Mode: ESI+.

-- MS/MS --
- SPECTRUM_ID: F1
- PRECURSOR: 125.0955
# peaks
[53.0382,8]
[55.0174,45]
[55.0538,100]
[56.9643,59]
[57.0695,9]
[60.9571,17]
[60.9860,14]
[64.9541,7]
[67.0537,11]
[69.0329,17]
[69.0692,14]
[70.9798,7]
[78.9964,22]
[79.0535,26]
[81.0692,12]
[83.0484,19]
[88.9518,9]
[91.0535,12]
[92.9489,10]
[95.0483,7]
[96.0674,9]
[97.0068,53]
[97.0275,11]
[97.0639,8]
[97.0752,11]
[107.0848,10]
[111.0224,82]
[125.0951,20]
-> Precursor loses H2O to 107.0848, C3H6 to 83.0484, C2H6O to 79.0535, C4H8 to 69.0329. Composition C8H13O+; not identified further. May be an in-source fragment. Eluted at 6.8 min.

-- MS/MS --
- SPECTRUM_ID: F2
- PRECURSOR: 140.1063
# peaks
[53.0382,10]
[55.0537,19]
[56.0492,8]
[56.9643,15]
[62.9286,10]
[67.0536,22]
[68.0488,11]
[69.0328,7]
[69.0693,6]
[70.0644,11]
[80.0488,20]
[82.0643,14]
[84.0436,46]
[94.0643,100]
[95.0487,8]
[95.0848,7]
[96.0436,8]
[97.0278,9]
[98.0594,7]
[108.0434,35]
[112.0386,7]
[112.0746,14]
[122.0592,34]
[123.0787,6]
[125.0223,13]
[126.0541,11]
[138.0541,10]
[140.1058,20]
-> Precursor loses C2H4 to 112.0746, C2H6O to 94.0643, C4H8 to 84.0436. Fragments: 94.0643 C6H8N+, 84.0436 C4H6NO+, 80.0488 C5H6N+, 67.0536 C5H7+. Likely formula C8H13NO ([M+H]+, ion C8H14NO+). Eluted at 6.8 min.

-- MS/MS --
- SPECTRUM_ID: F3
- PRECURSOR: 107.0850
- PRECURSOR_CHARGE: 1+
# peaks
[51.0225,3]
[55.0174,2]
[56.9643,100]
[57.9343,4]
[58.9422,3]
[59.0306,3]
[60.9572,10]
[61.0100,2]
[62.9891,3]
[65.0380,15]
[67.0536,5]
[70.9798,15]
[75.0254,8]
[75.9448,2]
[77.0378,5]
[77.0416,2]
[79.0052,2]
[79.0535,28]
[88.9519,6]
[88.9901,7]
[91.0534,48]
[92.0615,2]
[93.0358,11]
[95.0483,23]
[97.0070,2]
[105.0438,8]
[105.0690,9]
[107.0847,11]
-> Precursor loses C2H4 to 79.0535, C3H6 to 65.0380. Composition C8H11+; not identified further. This ion alone may not settle the call. Some main peaks are unassigned, so the spectrum may be mixed. Eluted at 6.8 min.

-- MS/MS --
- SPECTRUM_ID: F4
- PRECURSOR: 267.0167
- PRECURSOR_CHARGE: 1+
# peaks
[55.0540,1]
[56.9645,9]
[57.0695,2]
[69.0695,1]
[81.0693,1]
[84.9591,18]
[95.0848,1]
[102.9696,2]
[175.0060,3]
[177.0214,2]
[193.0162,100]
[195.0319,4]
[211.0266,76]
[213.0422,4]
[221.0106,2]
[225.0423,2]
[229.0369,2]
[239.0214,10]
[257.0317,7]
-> Reads as metal adduct ion. Eluted at 6.8 min.

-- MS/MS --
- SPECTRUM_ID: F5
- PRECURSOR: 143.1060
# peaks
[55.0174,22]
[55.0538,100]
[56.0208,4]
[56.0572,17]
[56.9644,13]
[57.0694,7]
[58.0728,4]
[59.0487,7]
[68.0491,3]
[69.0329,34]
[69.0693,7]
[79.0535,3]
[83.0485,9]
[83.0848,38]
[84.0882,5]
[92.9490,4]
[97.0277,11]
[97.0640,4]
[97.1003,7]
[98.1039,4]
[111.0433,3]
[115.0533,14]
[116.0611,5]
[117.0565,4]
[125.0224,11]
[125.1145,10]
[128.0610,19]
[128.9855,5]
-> Precursor loses C2H4O2 to 83.0848. Likely formula C8H14O2 ([M+H]+, ion C8H15O2+). Eluted at 6.8 min.

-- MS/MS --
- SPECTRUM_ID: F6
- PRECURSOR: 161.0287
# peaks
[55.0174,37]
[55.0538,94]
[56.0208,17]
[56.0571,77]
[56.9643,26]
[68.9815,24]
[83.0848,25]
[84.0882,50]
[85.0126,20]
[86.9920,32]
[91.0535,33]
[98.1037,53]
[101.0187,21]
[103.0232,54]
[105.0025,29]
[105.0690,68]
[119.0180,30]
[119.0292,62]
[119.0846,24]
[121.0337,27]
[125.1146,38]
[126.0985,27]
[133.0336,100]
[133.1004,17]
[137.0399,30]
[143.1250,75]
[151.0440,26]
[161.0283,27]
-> Precursor loses CO to 133.0336, C2H2O to 119.0180. No formula scored well. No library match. Eluted at 6.8 min.

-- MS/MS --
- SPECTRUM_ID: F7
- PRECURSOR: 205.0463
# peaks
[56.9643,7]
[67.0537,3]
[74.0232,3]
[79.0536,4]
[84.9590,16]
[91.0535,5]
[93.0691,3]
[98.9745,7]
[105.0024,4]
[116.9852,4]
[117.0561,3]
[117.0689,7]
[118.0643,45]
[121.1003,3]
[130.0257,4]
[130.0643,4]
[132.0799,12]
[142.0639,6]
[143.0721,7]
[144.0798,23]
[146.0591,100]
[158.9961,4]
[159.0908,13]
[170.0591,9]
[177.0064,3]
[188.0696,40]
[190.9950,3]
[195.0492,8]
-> By mass alone: 91.0535 C7H7+. No formula scored well. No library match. Eluted at 6.8 min.

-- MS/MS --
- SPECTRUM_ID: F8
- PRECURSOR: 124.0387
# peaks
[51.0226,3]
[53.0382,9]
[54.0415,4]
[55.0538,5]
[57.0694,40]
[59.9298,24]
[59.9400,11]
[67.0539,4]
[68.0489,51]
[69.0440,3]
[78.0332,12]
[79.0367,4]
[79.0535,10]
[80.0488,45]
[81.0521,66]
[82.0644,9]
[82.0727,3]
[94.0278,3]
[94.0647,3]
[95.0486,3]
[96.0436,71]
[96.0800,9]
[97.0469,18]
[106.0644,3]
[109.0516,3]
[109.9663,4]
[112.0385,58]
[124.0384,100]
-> Precursor loses CO to 96.0436, CO2 to 80.0488, CH2O2 to 78.0332. Fragment formulas: 96.0436 C5H6NO+, 68.0489 C4H6N+. Likely formula C6H5NO2 ([M+H]+, ion C6H6NO2+). Eluted at 6.8 min.

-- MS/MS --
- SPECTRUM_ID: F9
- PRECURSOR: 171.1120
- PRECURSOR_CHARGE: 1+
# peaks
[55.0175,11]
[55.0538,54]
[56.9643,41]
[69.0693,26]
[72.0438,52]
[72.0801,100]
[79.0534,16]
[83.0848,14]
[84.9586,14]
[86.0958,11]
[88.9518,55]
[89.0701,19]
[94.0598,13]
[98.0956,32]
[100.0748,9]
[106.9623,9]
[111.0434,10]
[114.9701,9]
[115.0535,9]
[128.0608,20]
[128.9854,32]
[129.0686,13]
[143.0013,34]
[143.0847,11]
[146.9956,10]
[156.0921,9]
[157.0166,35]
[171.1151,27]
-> Main product ions: 98.0956 C6H12N+, 72.0801 C4H10N+, 72.0438 C3H6NO+, 55.0538 C4H7+. Likely formula C8H14N2O2 ([M+H]+, ion C8H15N2O2+). Eluted at 6.8 min.
Structure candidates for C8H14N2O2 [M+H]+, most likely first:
- 2-methyl-5-propan-2-yl-2,5-dihydropyrazine-3,6-diol, CC1N=C(O)C(C(C)C)N=C1O (19%)
- none of these (81%)

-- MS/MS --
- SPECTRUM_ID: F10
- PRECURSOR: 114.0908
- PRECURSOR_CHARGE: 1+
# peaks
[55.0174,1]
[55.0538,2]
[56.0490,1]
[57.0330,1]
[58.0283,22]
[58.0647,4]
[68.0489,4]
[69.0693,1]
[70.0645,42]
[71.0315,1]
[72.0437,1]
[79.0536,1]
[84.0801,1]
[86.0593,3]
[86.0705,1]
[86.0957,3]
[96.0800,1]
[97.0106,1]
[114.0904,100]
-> Precursor loses C4H8 to 58.0283. Composition C6H12NO+; not identified further. A better scan would help confirm this. Eluted at 6.8 min.

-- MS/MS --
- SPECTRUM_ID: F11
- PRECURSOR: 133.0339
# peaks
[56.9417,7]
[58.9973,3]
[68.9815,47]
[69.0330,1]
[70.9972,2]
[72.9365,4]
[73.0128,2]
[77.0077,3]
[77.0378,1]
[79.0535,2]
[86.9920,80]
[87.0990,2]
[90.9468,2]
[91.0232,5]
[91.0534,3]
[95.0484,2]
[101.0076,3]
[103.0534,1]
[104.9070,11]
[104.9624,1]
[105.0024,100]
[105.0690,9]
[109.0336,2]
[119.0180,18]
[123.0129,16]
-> Reads as magnesium adduct ion (MgC3H9O4+). Eluted at 6.9 min.

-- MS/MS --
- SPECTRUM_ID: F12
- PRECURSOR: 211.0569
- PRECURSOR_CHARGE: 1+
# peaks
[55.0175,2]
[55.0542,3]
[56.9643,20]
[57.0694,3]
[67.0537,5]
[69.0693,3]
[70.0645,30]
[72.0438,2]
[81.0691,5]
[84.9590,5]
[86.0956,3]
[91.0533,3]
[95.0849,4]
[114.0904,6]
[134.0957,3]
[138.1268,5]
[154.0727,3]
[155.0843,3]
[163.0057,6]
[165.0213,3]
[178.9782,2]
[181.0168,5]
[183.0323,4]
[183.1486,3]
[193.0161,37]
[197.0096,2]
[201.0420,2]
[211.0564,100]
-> By mass alone: 81.0691 C6H9+, 69.0693 C5H9+, 67.0537 C5H7+, 57.0694 C4H9+, 55.0542 C4H7+. No formula scored well. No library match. Eluted at 6.9 min.

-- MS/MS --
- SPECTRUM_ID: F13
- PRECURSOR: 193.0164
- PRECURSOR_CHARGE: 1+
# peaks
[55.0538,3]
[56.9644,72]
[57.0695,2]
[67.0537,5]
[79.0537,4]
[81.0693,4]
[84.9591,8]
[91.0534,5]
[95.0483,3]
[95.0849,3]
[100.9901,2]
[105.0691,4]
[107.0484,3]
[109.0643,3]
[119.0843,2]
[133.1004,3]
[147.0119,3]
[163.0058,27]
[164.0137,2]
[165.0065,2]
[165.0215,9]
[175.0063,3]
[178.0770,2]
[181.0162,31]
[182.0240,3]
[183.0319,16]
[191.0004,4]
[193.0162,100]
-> Reads as calcium adduct ion (CaC8H9O3+). Eluted at 6.9 min.

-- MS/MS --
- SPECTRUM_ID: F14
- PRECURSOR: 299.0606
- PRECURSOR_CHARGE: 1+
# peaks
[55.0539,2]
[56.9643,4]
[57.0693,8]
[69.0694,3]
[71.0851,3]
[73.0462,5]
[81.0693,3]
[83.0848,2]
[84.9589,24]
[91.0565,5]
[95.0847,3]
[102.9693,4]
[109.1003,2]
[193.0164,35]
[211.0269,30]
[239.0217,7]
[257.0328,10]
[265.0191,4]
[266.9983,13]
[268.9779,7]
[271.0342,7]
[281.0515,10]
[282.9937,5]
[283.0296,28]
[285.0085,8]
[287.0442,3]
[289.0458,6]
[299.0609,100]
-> By mass alone: 95.0847 C7H11+, 81.0693 C6H9+, 71.0851 C5H11+, 69.0694 C5H9+, 57.0693 C4H9+. No formula scored well. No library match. Eluted at 6.9 min.

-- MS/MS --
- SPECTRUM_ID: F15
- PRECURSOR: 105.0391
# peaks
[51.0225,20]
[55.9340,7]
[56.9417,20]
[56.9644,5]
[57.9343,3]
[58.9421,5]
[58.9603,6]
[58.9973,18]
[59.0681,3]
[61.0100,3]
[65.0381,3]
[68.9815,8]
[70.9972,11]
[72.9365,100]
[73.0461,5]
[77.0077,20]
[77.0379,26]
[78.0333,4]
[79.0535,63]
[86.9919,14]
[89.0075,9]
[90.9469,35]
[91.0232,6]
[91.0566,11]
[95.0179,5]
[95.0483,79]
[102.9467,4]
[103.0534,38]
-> Precursor loses C2H4 to 77.0077, C2H6O to 58.9973. No formula scored well. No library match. Eluted at 6.9 min.

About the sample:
Source: Homo sapiens
Instrument: Orbitrap Fusion Lumos
Extract: cold ethanol protein precipitation
Material: plasma (NIST RM 8231 suite)
Group: suite 1 material B
Method: C18 HSS T3, positive mode
Title: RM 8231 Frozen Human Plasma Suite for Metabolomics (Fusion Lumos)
